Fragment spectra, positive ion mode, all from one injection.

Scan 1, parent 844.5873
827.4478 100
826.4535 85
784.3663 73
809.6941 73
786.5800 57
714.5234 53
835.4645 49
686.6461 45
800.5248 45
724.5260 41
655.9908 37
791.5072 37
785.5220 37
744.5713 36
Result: Best ion formula, uncertain: C49H83NO8P+. This scan alone may not settle the call. Retention time: 876 s.

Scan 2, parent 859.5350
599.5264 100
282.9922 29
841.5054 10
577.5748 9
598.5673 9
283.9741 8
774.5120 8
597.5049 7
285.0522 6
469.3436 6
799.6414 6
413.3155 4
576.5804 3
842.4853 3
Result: C45H80O13P+; most likely C45H79O13P as [M+H]+. No structure assigned. This scan alone may not settle the call. (p = 0.71). Retention time: 902 s.
Assigned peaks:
  599.5264 = C36H71O6+
  597.5049 = C43H65O+
  469.3436 = C27H50O4P+
  285.0522 = C12H14O6P+

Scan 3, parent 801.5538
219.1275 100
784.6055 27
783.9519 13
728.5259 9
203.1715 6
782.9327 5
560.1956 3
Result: Best ion formula, uncertain: C48H73N4O6+. This scan alone may not settle the call. Retention time: 877 s.

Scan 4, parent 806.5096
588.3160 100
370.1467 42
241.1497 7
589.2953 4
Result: C48H69N3NaO6+; most likely C48H69N3O6 as [M+Na]+. No structure assigned. This scan alone may not settle the call. (p = 0.75). Retention time: 870 s.
Assigned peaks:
  588.3160 = C33H45N2NaO6+•
  370.1467 = C27H18N2+•
Ranked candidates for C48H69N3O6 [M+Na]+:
  30% Irganox 3114, CC(C)(C)c1cc(Cn2c(=O)n(Cc3cc(C(C)(C)C)c(O)c(C(C)(C)C)c3)c(=O)n(Cc3cc(C(C)(C)C)c(O)c(C(C)(C)C)c3)c2=O)cc(C(C)(C)C)c1O
  70% other

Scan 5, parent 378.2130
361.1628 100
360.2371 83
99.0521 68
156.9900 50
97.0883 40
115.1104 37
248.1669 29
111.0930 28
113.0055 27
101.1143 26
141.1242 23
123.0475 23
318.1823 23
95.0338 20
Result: Best ion formula, uncertain: C17H32NO8+. This scan alone may not settle the call. Retention time: 796 s.

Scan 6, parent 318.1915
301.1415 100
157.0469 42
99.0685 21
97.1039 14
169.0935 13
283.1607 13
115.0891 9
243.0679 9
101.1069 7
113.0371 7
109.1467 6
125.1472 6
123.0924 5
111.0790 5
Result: Ion formula C15H28NO6+; adduct and structure open. This scan alone may not settle the call. Much of the strong signal is not assigned to this ion. Retention time: 908 s.

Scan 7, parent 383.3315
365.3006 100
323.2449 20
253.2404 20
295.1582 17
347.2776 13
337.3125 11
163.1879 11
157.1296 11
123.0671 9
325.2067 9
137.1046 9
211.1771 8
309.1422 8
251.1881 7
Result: Best ion formula, uncertain: C27H43O+. This scan alone may not settle the call. Retention time: 843 s.

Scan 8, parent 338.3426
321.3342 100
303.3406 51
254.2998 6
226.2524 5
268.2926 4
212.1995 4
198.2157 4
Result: Best ion formula, uncertain: C22H44NO+. This scan alone may not settle the call. Much of the strong signal is not assigned to this ion. Retention time: 837 s.

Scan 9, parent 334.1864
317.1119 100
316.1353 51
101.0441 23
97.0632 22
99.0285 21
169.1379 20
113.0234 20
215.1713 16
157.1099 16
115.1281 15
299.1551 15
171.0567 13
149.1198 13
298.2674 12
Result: Ion formula C15H28NO7+; adduct and structure open. This scan alone may not settle the call. Retention time: 829 s.

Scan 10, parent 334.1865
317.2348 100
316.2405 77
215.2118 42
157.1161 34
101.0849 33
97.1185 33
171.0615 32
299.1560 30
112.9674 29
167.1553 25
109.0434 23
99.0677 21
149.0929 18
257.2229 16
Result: By mass alone: 149.0929 C5H13N2O3+. Retention time: 907 s.

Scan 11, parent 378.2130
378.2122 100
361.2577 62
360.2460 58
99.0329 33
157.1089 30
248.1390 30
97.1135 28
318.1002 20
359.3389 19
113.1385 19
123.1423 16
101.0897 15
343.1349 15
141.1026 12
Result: Best ion formula, uncertain: C17H32NO8+. This scan alone may not settle the call. Retention time: 734 s.

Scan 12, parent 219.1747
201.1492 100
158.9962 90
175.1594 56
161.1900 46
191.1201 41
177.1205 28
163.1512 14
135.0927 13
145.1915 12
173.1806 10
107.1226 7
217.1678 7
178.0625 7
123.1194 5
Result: Best ion formula, uncertain: C15H23O+. This scan alone may not settle the call. Retention time: 868 s.

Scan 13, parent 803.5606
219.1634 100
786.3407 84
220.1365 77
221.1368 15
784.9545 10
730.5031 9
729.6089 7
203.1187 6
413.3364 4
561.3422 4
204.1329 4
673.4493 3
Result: Best ion formula, uncertain: C48H73N4O6+. The selected precursor is its M+2 isotope peak. Retention time: 869 s.

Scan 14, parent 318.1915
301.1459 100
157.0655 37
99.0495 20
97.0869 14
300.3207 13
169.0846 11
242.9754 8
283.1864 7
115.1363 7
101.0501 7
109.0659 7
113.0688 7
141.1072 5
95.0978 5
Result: Ion formula C15H28NO6+; adduct and structure open. This scan alone may not settle the call. Much of the strong signal is not assigned to this ion. Retention time: 793 s.

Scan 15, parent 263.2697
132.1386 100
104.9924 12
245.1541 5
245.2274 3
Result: Best ion formula, uncertain: C14H35N2O2+. (p = 0.74). Retention time: 835 s.
Assigned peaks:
  132.1386 = C7H18NO+

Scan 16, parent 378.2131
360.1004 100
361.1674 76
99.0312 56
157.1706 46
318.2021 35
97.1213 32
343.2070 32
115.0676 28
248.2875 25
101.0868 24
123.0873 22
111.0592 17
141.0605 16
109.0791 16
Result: Best ion formula, uncertain: C17H32NO8+. This scan alone may not settle the call. Much of the strong signal is not assigned to this ion. Retention time: 760 s.

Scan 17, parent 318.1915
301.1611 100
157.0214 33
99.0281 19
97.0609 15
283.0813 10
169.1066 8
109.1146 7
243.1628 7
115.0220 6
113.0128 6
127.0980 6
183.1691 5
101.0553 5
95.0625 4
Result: Best ion formula, uncertain: C15H28NO6+. This scan alone may not settle the call. Retention time: 860 s.

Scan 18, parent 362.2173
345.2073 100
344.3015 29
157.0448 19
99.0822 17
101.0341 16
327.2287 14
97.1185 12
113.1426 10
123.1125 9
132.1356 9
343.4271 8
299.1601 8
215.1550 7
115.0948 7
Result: Ion formula C17H32NO7+; adduct and structure open. This scan alone may not settle the call. Retention time: 839 s.

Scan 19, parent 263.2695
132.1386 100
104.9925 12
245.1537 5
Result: Best ion formula, uncertain: C14H35N2O2+. (p = 0.74). Retention time: 873 s.
Assigned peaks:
  132.1386 = C7H18NO+

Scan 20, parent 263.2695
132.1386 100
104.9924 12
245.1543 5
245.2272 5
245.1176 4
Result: Best ion formula, uncertain: C14H35N2O2+. (p = 0.74). Retention time: 749 s.
Assigned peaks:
  132.1386 = C7H18NO+

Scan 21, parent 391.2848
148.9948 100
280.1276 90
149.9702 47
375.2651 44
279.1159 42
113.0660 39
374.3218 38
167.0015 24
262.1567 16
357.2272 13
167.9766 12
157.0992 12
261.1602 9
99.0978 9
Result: Best ion formula, uncertain: C24H39O4+. This scan alone may not settle the call. Much of the strong signal is not assigned to this ion. Retention time: 822 s.

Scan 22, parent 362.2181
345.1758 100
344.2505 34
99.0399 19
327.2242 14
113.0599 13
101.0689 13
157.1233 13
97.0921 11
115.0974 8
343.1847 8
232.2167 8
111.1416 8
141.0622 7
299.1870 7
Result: Ion formula C17H32NO7+; adduct and structure open. This scan alone may not settle the call. Retention time: 753 s.

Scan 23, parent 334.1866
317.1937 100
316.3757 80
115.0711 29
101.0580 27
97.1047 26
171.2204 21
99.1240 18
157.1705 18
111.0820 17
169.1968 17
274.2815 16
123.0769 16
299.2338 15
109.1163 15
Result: By mass alone: 157.1705 C9H21N2+. Retention time: 783 s.

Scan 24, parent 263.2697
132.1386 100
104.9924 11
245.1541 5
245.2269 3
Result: Best ion formula, uncertain: C14H35N2O2+. (p = 0.74). Retention time: 798 s.
Assigned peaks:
  132.1386 = C7H18NO+

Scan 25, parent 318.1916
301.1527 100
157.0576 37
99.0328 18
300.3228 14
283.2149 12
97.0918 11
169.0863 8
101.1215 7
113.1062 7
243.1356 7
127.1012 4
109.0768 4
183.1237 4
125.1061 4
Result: Ion formula C15H28NO6+; adduct and structure open. This scan alone may not settle the call. Retention time: 821 s.

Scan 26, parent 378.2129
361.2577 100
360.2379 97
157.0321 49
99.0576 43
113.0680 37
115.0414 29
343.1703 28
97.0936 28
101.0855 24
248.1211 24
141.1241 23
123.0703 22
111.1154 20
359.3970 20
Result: Best ion formula, uncertain: C17H32NO8+. This scan alone may not settle the call. Retention time: 824 s.

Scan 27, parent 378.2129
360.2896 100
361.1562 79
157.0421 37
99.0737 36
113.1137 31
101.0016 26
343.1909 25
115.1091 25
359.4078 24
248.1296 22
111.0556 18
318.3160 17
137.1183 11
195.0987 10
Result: By mass alone: 111.0556 C5H7N2O+. Retention time: 906 s.

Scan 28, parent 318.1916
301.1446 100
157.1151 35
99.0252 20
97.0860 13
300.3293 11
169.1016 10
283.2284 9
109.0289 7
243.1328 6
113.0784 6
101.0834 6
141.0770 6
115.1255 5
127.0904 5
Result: Ion formula C15H28NO6+; adduct and structure open. This scan alone may not settle the call. Much of the strong signal is not assigned to this ion. Retention time: 772 s.

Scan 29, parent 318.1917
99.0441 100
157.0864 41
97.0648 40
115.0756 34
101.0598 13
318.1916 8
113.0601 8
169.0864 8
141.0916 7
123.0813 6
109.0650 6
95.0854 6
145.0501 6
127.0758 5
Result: C15H28NO6+; most likely C15H24O6 as [M+NH4]+. No structure assigned. (p = 0.87). Retention time: 736 s.
Assigned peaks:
  318.1916 = precursor
  169.0864 = C9H13O3+
  157.0864 = C8H13O3+
  145.0501 = C6H9O4+
  141.0916 = C8H13O2+
  127.0758 = C7H11O2+
  123.0813 = C8H11O+
  115.0756 = C6H11O2+
  113.0601 = C6H9O2+
  109.0650 = C7H9O+
  101.0598 = C5H9O2+
  99.0441 = C5H7O2+
  97.0648 = C6H9O+
  95.0854 = C7H11+
Ranked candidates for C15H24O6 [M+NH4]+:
  11% CC=COC1C(C2COC(C)(C)O2)OC2OC(C)(C)OC21
  89% other

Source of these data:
Source: Homo sapiens
Mass spectrometer: LTQ Velos ETD
Study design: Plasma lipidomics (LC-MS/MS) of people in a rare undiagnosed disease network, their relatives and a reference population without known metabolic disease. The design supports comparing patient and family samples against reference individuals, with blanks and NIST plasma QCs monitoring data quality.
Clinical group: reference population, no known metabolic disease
Method: LC-MS/MS lipidomics positive mode
Material: blood plasma
Project: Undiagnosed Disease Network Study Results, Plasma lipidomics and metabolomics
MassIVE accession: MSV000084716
